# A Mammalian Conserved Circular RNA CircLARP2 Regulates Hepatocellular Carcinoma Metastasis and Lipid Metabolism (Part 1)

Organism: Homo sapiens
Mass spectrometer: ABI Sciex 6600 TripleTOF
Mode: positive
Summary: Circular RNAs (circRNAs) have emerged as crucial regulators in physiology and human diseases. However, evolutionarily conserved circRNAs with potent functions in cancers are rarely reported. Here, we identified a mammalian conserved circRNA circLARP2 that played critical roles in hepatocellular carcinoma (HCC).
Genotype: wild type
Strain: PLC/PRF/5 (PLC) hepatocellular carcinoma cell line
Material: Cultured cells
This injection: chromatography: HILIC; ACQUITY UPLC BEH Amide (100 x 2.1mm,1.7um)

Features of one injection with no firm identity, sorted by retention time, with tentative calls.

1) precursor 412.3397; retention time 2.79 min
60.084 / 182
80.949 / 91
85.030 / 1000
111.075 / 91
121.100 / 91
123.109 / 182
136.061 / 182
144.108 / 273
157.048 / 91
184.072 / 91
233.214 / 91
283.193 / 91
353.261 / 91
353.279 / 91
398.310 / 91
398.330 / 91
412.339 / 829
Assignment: Ion formula probably C24H46NO4+. A better scan would help confirm this. Much of the strong signal is not assigned to this ion.

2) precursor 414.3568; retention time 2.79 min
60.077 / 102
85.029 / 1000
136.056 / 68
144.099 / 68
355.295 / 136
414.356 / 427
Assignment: The ion is C24H48NO4+. Likely class: Fatty Acyls. A better scan would help confirm this.
Annotated peaks: 85.029 C4H5O2+; 414.356 precursor

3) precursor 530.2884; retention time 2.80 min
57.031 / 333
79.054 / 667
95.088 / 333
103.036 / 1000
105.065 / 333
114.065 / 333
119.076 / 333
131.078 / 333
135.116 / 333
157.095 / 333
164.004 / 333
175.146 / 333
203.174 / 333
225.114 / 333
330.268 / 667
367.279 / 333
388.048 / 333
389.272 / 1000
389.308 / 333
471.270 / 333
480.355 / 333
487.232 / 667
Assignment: Ion formula probably C24H46NNaO8P+. Another ion of the same compound would help confirm this.

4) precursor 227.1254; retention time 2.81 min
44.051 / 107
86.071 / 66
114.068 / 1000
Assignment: The ion is C8H15N6O2+.
Annotated peaks: 86.071 C3H8N3+

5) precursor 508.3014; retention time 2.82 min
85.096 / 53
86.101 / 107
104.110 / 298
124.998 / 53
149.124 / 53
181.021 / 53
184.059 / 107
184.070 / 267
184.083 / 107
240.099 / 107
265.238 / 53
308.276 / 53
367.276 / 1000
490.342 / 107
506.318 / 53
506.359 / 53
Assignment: Ion formula probably C24H47NO8P+. A better scan would help confirm this. The spectrum may be mixed.
Annotated peaks: 124.998 C2H6O4P+; 184.059 C8H10NO4+; 240.099 C8H19NO5P+

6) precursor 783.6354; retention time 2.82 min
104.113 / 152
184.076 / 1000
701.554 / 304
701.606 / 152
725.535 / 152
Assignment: Probably SM 40:3;O2, C45H87N2O6P, as [M+H]+. The spectrum may be mixed.
Annotated peaks: 184.076 C12H10NO+; 701.554 C39H78N2O6P+ loss of C6H10

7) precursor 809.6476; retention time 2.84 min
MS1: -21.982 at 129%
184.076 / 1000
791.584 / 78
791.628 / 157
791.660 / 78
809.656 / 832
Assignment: Ion formula probably C47H90N2O6P+.
Annotated peaks: 184.076 C12H10NO+; 809.656 precursor

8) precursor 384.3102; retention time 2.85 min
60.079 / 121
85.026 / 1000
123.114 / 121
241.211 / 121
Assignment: Ion formula probably C22H42NO4+. Much of the strong signal is not assigned to this ion.

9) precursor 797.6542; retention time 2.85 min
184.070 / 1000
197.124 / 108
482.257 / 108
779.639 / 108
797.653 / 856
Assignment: Ion formula probably C46H90N2O6P+.

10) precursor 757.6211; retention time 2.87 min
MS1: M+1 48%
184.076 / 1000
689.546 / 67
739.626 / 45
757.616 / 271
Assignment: Likely formula C43H85N2O6P ([M+H]+, ion C43H86N2O6P+).
Annotated peaks: 184.076 C12H10NO+; 757.616 precursor

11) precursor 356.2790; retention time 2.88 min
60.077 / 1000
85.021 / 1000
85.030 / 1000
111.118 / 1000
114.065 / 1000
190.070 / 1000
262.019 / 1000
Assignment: Ion formula probably C20H38NO4+. A better scan would help confirm this. Much of the strong signal is not assigned to this ion. The spectrum may be mixed.

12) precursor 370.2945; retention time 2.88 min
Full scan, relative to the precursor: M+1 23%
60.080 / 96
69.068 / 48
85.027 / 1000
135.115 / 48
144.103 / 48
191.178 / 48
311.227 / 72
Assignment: Likely formula C21H40NO4 ([M]+, ion C21H40NO4+). Likely class: Fatty Acyls.
Annotated peaks: 60.080 C3H10N+; 85.027 C4H5O2+; 144.103 C7H14NO2+; 191.178 C14H23+

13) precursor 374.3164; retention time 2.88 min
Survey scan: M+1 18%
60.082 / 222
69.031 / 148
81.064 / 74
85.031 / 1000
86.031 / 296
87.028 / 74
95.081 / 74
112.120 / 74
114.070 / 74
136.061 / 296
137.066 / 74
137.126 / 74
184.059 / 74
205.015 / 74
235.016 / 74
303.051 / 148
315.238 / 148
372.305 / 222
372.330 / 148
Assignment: Ion formula probably C21H42NO4+. The selected precursor is its M+2 isotope peak.

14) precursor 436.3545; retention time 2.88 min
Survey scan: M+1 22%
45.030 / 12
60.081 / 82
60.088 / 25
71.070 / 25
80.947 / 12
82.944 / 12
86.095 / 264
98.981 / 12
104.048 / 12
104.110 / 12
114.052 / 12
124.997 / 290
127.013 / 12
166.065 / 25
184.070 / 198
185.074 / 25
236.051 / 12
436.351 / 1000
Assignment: Ion formula probably C23H51NO4P+. A better scan would help confirm this.

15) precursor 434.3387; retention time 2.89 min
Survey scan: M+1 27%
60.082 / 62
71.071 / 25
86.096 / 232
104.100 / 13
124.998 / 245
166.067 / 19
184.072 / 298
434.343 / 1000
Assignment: Likely formula C23H48NO4P ([M+H]+, ion C23H49NO4P+). Likely class: Organonitrogen compounds.
Structure candidates for C23H48NO4P [M+H]+, most likely first: oleylphosphocholine, CCCCCCCCC=CCCCCCCCCOP(=O)([O-])OCC[N+](C)(C)C (0.30); other (0.70)
Annotated peaks: 60.082 C3H10N+; 86.096 C5H12N+; 124.998 C2H6O4P+; 184.072 C5H15NO4P+; 434.343 precursor

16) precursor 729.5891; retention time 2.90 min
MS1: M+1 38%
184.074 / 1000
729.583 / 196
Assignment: Probably SM 36:2;O2, C41H81N2O6P, as [M+H]+. A better scan would help confirm this.

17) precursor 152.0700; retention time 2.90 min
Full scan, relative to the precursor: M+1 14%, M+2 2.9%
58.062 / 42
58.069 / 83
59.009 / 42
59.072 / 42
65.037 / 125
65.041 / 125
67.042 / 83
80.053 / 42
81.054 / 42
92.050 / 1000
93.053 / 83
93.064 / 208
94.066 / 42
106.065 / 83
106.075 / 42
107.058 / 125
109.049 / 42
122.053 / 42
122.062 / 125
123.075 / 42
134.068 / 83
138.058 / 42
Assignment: Likely formula C8H9NO2 ([M+H]+, ion C8H10NO2+). A better scan would help confirm this.
Annotated peaks: 92.050 C6H6N+ loss of C2H4O2; 106.065 C7H8N+ loss of CH2O2

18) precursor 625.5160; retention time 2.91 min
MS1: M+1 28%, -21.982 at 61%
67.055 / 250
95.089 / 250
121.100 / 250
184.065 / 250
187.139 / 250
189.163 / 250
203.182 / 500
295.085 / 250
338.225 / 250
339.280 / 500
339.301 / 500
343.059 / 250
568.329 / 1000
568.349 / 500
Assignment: Ion formula probably C41H69O4+. A better scan would help confirm this.

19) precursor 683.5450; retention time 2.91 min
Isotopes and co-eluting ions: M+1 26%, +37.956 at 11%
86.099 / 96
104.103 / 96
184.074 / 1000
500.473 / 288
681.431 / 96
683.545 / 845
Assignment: A weak lead: SM 34:2;O2, C39H77N2O6P, [M+H-H2O]+.

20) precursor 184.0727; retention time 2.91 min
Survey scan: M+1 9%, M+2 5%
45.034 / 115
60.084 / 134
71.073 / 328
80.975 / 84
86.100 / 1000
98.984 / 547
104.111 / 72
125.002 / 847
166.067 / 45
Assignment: The ion is C5H15NO4P+. A better scan would help confirm this. Much of the strong signal is not assigned to this ion.

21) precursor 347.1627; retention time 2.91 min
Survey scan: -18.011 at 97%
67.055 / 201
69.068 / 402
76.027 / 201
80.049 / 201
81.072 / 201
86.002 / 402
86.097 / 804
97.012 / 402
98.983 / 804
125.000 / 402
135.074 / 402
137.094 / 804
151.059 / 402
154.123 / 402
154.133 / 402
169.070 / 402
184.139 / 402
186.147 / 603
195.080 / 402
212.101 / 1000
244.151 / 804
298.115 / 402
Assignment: Low-mass fragments fit 86.097 C5H12N+, 67.055 C5H7+.

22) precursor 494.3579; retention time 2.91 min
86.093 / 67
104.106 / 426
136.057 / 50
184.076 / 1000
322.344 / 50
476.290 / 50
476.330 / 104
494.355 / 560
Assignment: The ion is C25H53NO6P+. The spectrum may be mixed.
